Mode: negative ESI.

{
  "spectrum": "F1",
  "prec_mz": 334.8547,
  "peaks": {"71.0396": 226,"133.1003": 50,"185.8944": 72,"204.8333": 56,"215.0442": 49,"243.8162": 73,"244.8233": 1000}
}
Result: Reads as inorganic or metal-containing ion. Confidence 0.80. tR 7.8 min. CE 21.5.

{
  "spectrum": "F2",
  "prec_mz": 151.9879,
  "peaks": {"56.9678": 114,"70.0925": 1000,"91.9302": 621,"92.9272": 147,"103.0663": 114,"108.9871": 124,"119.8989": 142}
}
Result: Reads as inorganic or metal-containing ion. Confidence 0.80. tR 7.8 min. CE 21.5.

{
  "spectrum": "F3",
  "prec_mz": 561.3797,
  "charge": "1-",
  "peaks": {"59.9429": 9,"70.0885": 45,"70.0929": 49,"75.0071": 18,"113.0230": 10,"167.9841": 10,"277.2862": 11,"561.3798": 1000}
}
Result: Best ion formula, uncertain: C33H53O7-. This scan alone may not settle the call. tR 7.8 min. CE 21.5.

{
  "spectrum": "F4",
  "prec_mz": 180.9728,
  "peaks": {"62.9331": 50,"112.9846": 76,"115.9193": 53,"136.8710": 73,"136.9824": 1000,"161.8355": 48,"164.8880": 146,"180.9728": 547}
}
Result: Reads as inorganic or metal-containing ion. Confidence 0.80. tR 7.8 min. CE 21.5.

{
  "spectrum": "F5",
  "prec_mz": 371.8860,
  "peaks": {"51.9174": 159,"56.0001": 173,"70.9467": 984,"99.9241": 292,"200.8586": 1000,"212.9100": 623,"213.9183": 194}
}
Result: Reads as inorganic or metal-containing ion. This scan alone may not settle the call. Confidence 0.78. tR 7.8 min. CE 21.5.

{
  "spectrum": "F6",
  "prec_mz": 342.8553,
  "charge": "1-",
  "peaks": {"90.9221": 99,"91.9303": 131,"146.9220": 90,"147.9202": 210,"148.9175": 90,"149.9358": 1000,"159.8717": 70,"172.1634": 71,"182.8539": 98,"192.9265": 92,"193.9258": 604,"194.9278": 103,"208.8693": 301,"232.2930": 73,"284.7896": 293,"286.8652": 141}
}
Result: Reads as inorganic or metal-containing ion. Confidence 0.80. tR 7.8 min. CE 21.5.

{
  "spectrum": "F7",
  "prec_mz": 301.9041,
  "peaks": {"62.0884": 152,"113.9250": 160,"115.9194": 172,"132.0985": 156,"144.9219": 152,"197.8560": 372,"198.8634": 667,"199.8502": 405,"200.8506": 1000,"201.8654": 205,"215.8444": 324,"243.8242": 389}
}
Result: Reads as inorganic or metal-containing ion. Confidence 0.80. tR 7.8 min. CE 21.5.

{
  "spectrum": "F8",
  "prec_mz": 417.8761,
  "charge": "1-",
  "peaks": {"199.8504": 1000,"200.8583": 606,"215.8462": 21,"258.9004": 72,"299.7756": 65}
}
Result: Reads as inorganic or metal-containing ion. Confidence 0.80. tR 7.9 min. CE 21.5.

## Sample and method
Sample origin: Solanum lycopersicum
MS platform: Thermo Q Exactive Plus Orbitrap
Material: roots
Treatment: control (no waterlogging)
Strain: Moneymaker
Extract: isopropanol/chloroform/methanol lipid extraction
Method: C30 reversed phase, negative mode
Study: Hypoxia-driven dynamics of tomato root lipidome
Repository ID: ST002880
